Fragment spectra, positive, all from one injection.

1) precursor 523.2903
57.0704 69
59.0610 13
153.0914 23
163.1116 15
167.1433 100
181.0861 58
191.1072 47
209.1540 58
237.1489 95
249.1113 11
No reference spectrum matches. Formula: undetermined. Fragments with one fitting formula: 59.0610 C2H7N2+, 57.0704 C4H9+. Retention time: 4.5 min.

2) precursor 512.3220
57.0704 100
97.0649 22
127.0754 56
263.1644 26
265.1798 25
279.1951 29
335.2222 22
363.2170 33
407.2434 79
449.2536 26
C27H46NO8+; most likely C27H42O8 as [M+NH4]+. No structure assigned. Retention time: 4.5 min.
Peak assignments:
  m/z 57.0704 C4H9+
  m/z 97.0649 C6H9O+
  m/z 127.0754 C7H11O2+
  m/z 263.1644 C16H23O3+
  m/z 265.1798 C16H25O3+
  m/z 279.1951 C17H27O3+
  m/z 335.2222 C20H31O4+ (loss of C7H15NO4)
  m/z 363.2170 C21H31O5+ (loss of C6H15NO3)
  m/z 407.2434 C23H35O6+ (loss of C4H11NO2)
  m/z 449.2536 C25H37O7+ (loss of C2H9NO)

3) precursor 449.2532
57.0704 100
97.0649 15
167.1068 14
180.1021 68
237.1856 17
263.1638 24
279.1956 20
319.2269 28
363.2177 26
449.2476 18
Best ion formula, uncertain: C25H37O7+. This ion alone may not settle the call. Retention time: 4.5 min.
Peak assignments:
  m/z 57.0704 C4H9+
  m/z 97.0649 C6H9O+
  m/z 167.1068 C10H15O2+
  m/z 237.1856 C15H25O2+
  m/z 263.1638 C16H23O3+ (loss of C9H14O4)
  m/z 279.1956 C17H27O3+ (loss of C8H10O4)
  m/z 319.2269 C20H31O3+ (loss of C5H6O4)
  m/z 363.2177 C21H31O5+ (loss of C4H6O2)

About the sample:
Source given for the study: environmental samples
Acquired on: Q Exactive
Preparation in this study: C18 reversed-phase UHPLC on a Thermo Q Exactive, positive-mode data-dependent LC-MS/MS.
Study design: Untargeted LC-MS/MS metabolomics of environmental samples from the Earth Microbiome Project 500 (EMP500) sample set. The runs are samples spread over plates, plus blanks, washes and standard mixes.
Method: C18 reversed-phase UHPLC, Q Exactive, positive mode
Data set: EMP 500 Metabolomics
MassIVE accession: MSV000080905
